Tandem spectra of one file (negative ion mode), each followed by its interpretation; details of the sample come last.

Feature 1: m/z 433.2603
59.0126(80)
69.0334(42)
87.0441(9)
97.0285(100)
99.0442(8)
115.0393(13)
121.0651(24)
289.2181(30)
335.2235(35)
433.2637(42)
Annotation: The ion is C25H37O6-. Collision energy 27.5.

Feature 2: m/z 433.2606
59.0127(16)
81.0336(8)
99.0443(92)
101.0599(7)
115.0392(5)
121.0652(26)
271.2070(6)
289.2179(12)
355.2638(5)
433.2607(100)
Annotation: The ion is C25H37O6-. Collision energy 27.5.

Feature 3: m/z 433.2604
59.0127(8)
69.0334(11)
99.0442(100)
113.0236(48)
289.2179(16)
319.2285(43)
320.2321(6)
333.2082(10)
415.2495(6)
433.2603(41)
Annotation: The ion is C25H37O6-. Collision energy 27.5.

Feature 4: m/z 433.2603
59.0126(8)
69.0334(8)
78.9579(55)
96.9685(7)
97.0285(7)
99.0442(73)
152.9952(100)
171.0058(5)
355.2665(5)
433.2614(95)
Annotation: The ion is C25H37O6-. Collision energy 27.5.

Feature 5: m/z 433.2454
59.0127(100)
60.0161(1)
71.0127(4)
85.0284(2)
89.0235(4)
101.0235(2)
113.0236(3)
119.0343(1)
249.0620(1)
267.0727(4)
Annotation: Formula candidates: C22H33N4O5- (79% of fragment height). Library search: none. Collision energy 27.5.

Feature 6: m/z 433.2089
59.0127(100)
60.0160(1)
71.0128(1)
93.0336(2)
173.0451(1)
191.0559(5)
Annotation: The ion is C20H33O10-. Collision energy 27.5.

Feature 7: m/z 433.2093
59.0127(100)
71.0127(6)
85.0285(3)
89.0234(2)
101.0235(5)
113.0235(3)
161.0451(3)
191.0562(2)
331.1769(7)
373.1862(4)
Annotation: The ion is C20H33O10-. Collision energy 27.5.

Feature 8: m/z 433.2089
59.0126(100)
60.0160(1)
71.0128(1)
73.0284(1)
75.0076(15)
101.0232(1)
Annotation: The ion is C20H33O10-. Collision energy 27.5.

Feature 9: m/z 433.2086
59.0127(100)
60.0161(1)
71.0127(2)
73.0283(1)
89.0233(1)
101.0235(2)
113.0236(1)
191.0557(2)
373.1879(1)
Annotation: The ion is C20H33O10-. Collision energy 27.5.

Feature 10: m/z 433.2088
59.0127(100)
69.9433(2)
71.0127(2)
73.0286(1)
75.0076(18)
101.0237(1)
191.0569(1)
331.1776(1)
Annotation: The ion is C20H33O10-. Collision energy 27.5.

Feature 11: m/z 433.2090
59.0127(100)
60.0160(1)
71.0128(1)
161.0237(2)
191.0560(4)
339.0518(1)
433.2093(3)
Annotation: The ion is C20H33O10-. Collision energy 27.5.

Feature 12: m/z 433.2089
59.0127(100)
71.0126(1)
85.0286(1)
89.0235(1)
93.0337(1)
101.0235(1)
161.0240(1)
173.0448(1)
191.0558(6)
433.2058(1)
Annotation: The ion is C20H33O10-. Collision energy 27.5.

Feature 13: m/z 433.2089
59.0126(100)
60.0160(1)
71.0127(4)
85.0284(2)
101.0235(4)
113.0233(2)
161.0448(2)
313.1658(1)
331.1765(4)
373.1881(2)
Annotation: The ion is C20H33O10-. Collision energy 27.5.

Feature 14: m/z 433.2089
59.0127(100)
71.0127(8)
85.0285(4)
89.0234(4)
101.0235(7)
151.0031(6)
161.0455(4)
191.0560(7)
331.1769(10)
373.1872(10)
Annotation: The ion is C20H33O10-. Collision energy 27.5.

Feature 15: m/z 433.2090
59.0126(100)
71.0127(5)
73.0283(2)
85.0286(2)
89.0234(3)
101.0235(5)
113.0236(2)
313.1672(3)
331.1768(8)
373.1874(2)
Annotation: The ion is C20H33O10-. Collision energy 27.5.

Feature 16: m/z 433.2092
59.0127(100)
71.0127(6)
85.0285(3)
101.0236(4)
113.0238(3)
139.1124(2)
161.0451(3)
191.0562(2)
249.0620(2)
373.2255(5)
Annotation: The ion is C20H33O10-. Collision energy 27.5.

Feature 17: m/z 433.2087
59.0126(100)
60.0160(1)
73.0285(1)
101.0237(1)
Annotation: The ion is C20H33O10-. Collision energy 27.5.

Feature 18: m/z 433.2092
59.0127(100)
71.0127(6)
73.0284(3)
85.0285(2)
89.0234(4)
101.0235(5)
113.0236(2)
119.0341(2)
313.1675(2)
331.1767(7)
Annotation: The ion is C20H33O10-. Collision energy 27.5.

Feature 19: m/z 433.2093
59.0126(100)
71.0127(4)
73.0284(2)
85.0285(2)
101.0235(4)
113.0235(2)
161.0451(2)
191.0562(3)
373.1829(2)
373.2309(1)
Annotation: The ion is C20H33O10-. Collision energy 27.5.

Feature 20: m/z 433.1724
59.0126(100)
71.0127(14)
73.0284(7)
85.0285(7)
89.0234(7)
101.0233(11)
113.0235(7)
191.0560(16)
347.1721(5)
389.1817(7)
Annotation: Formula candidates: C20H25N4O7- (89% of fragment height). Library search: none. Collision energy 27.5.

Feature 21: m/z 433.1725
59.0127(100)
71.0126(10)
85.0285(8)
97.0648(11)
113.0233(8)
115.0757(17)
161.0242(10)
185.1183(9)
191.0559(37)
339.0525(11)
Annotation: Formula candidates: C20H25N4O7- (90% of fragment height). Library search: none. Collision energy 27.5.

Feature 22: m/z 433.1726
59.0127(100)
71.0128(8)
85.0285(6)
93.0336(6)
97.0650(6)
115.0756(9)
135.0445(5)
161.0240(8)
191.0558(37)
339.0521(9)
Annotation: Formula candidates: C20H25N4O7- (92% of fragment height). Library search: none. Collision energy 27.5.

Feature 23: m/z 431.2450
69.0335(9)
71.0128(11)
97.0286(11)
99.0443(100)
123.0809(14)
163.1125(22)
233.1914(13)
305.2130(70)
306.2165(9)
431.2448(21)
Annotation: No confident formula. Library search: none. Collision energy 27.5.

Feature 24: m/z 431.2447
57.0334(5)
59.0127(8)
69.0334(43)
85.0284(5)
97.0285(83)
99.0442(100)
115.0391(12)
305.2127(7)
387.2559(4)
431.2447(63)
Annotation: The ion is C25H35O6-. Collision energy 27.5.

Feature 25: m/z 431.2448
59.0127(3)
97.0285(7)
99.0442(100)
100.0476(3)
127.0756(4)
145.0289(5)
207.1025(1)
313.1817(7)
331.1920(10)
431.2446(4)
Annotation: The ion is C25H35O6-. Collision energy 27.5.

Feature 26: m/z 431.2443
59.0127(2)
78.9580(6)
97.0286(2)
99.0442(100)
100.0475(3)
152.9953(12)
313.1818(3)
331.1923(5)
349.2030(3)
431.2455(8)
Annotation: The ion is C25H35O6-. Collision energy 27.5.

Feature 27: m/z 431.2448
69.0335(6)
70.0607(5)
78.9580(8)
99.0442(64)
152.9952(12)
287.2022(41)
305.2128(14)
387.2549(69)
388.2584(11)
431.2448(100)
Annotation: Ion formula probably C25H35O6-. Collision energy 27.5.
Peaks:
m/z 287.2022 C19H27O2-
m/z 305.2128 C19H29O3-
m/z 387.2549 C24H35O4- (loss of CO2)
m/z 431.2448 C25H35O6- (precursor)

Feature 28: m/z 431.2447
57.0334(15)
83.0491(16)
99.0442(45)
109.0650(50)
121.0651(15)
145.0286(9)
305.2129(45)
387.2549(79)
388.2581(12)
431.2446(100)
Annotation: Ion formula probably C25H35O6-. Collision energy 27.5.

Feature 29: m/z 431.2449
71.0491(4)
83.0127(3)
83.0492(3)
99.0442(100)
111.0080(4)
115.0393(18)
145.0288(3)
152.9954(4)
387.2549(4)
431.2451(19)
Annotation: The ion is C25H35O6-. Collision energy 27.5.

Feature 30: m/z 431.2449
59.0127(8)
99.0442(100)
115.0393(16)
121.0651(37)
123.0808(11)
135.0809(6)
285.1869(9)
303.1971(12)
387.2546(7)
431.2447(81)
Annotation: The ion is C25H35O6-. Collision energy 27.5.

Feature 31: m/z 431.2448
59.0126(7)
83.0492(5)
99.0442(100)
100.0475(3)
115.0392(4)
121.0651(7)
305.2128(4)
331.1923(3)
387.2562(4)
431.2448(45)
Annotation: The ion is C25H35O6-. Collision energy 27.5.

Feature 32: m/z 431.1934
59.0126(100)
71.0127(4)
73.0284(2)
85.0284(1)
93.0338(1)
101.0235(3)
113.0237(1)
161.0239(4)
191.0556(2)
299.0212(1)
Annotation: Formula candidates: C21H27N4O6- (96% of fragment height). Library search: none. Collision energy 27.5.

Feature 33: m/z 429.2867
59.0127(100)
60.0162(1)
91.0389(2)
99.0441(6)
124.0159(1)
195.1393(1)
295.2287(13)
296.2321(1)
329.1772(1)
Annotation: Formula candidates: C24H37N4O3- (85% of fragment height). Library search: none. Collision energy 27.5.

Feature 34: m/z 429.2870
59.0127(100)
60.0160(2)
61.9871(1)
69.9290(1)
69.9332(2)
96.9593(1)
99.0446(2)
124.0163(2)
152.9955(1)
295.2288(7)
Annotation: Formula candidates: C24H37N4O3- (71% of fragment height). Top candidate: [M-H]- of C24H38N4O3. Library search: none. Collision energy 27.5.

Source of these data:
Species named by the depositors: Solidago canadensis
Instrument: Q Exactive
Dataset: Reference metabolome of Solidago canadensis, several tissues, redundant spectra removed
